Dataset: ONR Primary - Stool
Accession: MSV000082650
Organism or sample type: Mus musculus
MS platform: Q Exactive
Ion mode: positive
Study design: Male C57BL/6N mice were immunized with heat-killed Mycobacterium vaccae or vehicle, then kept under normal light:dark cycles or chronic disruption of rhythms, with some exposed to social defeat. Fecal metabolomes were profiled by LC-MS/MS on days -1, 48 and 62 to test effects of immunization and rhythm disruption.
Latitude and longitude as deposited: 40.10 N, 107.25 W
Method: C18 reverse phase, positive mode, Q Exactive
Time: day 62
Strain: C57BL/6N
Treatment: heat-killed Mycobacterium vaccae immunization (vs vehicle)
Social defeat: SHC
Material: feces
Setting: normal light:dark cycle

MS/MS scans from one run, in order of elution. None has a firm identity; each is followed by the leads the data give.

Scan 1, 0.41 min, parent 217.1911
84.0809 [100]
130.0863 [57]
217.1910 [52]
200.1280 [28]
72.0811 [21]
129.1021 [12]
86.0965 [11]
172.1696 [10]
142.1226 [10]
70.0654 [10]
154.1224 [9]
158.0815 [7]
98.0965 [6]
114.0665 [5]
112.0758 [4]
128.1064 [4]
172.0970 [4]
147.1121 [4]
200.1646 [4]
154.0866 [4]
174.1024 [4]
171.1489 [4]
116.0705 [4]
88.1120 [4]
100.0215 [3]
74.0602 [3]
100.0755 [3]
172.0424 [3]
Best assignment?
Tentatively CCCC(C)NC(CCCCN)C(=O)O (C11H24N2O2, [M+H]+). Likely class: Carboxylic acids and derivatives. (p = 0.55).
Chance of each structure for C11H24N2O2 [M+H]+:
- CCCC(C)NC(CCCCN)C(=O)O: 55%
- 2-amino-6-(pentan-2-ylamino)hexanoic acid, CCCC(C)NCCCCC(N)C(=O)O: 5%
- something else: 40%
Peak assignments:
- 217.1910 C11H25N2O2+ precursor
- 200.1646 C11H22NO2+ (loss of NH3)
- 172.1696 C10H22NO+ (loss of CH3NO)
- 154.1224 C9H16NO+ (loss of C2H9NO)
- 147.1121 C6H15N2O2+ (loss of C5H10)
- 142.1226 C8H16NO+ (loss of C3H9NO)
- 130.0863 C6H12NO2+ (loss of C5H13N)
- 129.1021 C6H13N2O+ (loss of C5H12O)
- 128.1064 C7H14NO+ (loss of C4H11NO)
- 112.0758 C6H10NO+
- 98.0965 C6H12N+
- 86.0965 C5H12N+
- 84.0809 C5H10N+
- 72.0811 C4H10N+
- 70.0654 C4H8N+

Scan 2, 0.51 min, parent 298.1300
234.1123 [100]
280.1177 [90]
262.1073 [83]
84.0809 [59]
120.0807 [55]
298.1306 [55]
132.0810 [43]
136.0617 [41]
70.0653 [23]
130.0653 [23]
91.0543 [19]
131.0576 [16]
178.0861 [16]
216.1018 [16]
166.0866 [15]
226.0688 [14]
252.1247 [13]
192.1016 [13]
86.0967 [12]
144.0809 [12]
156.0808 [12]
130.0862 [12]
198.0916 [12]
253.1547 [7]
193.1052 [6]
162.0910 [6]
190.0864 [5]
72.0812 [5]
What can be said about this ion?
Neutral losses: CH2O2 to 252.1247. Low-mass fragments fit 166.0866 C9H12NO2+, 156.0808 C11H10N+, 144.0809 C10H10N+, 136.0617 C5H6N5+, 132.0810 C9H10N+, 130.0862 C6H12NO2+, 130.0653 C9H8N+, 120.0807 C8H10N+, 91.0543 C7H7+, 86.0967 C5H12N+, 84.0809 C5H10N+, 72.0812 C4H10N+, 70.0653 C4H8N+. Commonly read as 136.0617 (protonated adenine), 130.0653 (indole methylene), 120.0807 (phenylalanine immonium), though other structures fit. No formula scored well. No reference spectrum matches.

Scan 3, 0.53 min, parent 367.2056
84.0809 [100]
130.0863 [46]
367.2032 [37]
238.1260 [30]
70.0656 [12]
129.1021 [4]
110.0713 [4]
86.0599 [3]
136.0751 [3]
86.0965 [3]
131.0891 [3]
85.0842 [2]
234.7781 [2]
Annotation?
Ion formula probably C19H31N2O3S+. (p = 0.62).
Peak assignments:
- 367.2032 C19H31N2O3S+ precursor
- 238.1260 C13H20NOS+
- 130.0863 C6H12NO2+
- 84.0809 C5H10N+
- 70.0656 C4H8N+

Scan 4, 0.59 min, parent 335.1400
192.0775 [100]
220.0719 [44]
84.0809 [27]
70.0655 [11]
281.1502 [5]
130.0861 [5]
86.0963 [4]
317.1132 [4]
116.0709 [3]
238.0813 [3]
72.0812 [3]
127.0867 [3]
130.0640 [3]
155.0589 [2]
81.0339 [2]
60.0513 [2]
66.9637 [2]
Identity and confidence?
Low-mass fragments fit 84.0809 C5H10N+, 70.0655 C4H8N+. Commonly read as 84.0809 (lysine or pipecolate immonium), though other structures fit. No formula scored well. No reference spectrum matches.

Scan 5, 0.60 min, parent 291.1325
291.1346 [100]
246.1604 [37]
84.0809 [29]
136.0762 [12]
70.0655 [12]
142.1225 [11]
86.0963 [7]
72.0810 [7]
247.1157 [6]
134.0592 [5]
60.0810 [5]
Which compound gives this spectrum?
Low-mass fragments fit 142.1225 C8H16NO+, 136.0762 C8H10NO+, 86.0963 C5H12N+, 84.0809 C5H10N+, 72.0810 C4H10N+, 70.0655 C4H8N+, 60.0810 C3H10N+. Commonly read as 136.0762 (tyrosine immonium), 86.0963 (leucine or isoleucine immonium), 84.0809 (lysine or pipecolate immonium), though other structures fit. No formula scored well. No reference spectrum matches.

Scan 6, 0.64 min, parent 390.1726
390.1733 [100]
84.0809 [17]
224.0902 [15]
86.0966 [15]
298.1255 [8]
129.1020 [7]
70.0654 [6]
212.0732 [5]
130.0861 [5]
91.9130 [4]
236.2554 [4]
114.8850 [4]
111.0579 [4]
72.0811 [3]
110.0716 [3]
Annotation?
Low-mass fragments fit 130.0861 C6H12NO2+, 86.0966 C5H12N+, 84.0809 C5H10N+, 72.0811 C4H10N+, 70.0654 C4H8N+. Commonly read as 86.0966 (leucine or isoleucine immonium), 84.0809 (lysine or pipecolate immonium), 70.0654 (proline immonium), though other structures fit. No formula scored well. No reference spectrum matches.

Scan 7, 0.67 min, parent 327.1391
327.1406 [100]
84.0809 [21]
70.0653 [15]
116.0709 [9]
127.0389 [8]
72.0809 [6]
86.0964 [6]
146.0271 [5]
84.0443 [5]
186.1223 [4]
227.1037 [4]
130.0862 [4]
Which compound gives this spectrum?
Tentative formulas, best first: C11H23N2O9+ (79% of fragment height). Assuming C11H23N2O9+: main product ions: 130.0862 C6H12NO2+, 127.0389 C6H7O3+, 116.0709 C5H10NO2+, 86.0964 C5H12N+, 84.0809 C5H10N+, 84.0443 C4H6NO+, 72.0809 C4H10N+, 70.0653 C4H8N+. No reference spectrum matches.

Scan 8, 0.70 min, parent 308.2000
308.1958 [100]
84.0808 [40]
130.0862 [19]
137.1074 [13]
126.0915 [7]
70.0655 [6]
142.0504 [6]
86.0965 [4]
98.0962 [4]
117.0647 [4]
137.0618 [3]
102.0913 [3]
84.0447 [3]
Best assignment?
Low-mass fragments fit 130.0862 C6H12NO2+, 126.0915 C7H12NO+, 102.0913 C5H12NO+, 98.0962 C6H12N+, 86.0965 C5H12N+, 84.0808 C5H10N+, 84.0447 C4H6NO+, 70.0655 C4H8N+. Commonly read as 84.0808 (lysine or pipecolate immonium), though other structures fit. No formula scored well. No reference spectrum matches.

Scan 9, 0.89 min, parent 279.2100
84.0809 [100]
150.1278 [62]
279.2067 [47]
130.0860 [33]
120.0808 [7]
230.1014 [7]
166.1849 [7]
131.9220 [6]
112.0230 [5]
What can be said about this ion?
No formula scored well. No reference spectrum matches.

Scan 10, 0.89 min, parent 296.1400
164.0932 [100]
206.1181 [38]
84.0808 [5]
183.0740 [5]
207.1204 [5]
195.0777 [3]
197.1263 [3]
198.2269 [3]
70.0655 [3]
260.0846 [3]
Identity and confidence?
Low-mass fragments fit 164.0932 C7H10N5+, 84.0808 C5H10N+. No formula scored well. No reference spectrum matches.

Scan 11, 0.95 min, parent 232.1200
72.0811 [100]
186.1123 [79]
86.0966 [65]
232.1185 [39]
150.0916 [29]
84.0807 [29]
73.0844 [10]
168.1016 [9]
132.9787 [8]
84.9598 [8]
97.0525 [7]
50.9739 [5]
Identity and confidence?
Likely formula C10H17NO5 ([M+H]+, ion C10H18NO5+). Likely class: Carboxylic acids and derivatives. (p = 0.87).
Peak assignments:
- 232.1185 C10H18NO5+ precursor
- 186.1123 C9H16NO3+ (loss of CH2O2)
- 168.1016 C9H14NO2+ (loss of CH2O2 + H2O)
- 150.0916 C9H12NO+ (loss of CH6O4)
- 86.0966 C5H12N+
- 84.0807 C5H10N+
- 72.0811 C4H10N+

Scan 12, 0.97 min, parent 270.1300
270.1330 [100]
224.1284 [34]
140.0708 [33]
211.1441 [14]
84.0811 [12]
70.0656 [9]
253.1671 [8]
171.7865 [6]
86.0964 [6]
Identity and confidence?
Low-mass fragments fit 86.0964 C5H12N+, 84.0811 C5H10N+, 70.0656 C4H8N+. Commonly read as 86.0964 (leucine or isoleucine immonium), 84.0811 (lysine or pipecolate immonium), 70.0656 (proline immonium), though other structures fit. No formula scored well. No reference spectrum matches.

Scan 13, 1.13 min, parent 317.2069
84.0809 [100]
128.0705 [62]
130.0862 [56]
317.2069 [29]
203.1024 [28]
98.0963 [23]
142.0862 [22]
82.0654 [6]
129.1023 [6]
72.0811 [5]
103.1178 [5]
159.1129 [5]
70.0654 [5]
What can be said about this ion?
Likely formula C15H28N2O5 ([M+H]+, ion C15H29N2O5+). Likely class: Carboxylic acids and derivatives. (p = 0.88).
Peak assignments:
- 317.2069 C15H29N2O5+ precursor
- 203.1024 C8H15N2O4+
- 159.1129 C7H15N2O2+
- 142.0862 C7H12NO2+
- 130.0862 C6H12NO2+
- 129.1023 C6H13N2O+
- 128.0705 C6H10NO2+
- 98.0963 C6H12N+
- 84.0809 C5H10N+
- 82.0654 C5H8N+
- 72.0811 C4H10N+
- 70.0654 C4H8N+

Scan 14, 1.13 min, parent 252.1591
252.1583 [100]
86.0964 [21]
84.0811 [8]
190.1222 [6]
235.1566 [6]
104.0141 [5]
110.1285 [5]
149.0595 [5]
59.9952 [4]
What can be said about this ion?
Ion formula probably C14H22NO3+. (p = 0.71).
Peak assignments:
- 252.1583 C14H22NO3+ precursor
- 235.1566 C14H21NO2+•
- 190.1222 C12H16NO+ (loss of C2H6O2)
- 149.0595 C9H9O2+
- 86.0964 C5H12N+
- 84.0811 C5H10N+

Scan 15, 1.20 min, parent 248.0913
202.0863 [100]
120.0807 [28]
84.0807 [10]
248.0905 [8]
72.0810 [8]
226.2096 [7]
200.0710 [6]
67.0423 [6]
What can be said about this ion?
Tentatively 2-(1,3-dioxoisoindol-2-yl)-3-methylbutanoic acid, CC(C)C(C(=O)O)N1C(=O)c2ccccc2C1=O (C13H13NO4, [M+H]+). (p = 0.54).
Chance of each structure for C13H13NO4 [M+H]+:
- 2-(1,3-dioxoisoindol-2-yl)-3-methylbutanoic acid, CC(C)C(C(=O)O)N1C(=O)c2ccccc2C1=O: 54%
- 2-(2,5-dioxopyrrolidin-1-yl)-3-phenylpropanoic acid, O=C(O)C(Cc1ccccc1)N1C(=O)CCC1=O: 9%
- something else: 37%
Peak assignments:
- 248.0905 C13H14NO4+ precursor
- 202.0863 C12H12NO2+ (loss of CH2O2)
- 200.0710 C12H10NO2+ (loss of CH4O2)
- 120.0807 C8H10N+
- 84.0807 C5H10N+
